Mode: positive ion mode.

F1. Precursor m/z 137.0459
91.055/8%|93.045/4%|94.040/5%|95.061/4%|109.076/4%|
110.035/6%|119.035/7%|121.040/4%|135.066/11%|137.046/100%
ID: Likely formula C5H4N4O ([M+H]+, ion C5H5N4O+). Retention 5.7 min.

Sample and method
Species: Mus musculus
Mass spectrometer: Q Exactive
Preparation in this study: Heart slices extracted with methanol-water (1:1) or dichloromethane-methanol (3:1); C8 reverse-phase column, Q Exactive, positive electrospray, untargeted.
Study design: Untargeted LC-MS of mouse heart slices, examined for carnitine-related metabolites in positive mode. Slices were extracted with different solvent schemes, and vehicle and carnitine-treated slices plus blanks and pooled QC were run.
Method: C8 column, positive mode, Q Exactive
Material: heart slices
Title: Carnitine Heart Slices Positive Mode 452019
